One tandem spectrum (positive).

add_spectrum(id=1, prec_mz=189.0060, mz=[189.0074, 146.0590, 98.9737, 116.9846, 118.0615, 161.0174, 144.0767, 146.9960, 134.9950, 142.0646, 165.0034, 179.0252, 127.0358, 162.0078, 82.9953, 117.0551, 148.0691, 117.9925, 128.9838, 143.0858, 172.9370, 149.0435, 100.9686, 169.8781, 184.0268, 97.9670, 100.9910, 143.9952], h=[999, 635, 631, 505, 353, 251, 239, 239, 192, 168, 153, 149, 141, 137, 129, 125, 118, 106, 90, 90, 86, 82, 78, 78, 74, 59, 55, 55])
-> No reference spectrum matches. No confident formula. Neutral losses: C2H2O to 146.9960, C2H4O2 to 128.9838. tR 124 s.

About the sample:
Sample origin: Mus musculus
Instrument: Bruker impact HD (Q-TOF)
Study design: Untargeted metabolomics of maternal and fetal samples from mice at embryonic day 15.5 in a maternal immune stimulation (MIA) pregnancy model.
This injection: time: embryonic day 15.5
Title: Maternal and fetal metabolites during MIA (mosue) E15.5
MassIVE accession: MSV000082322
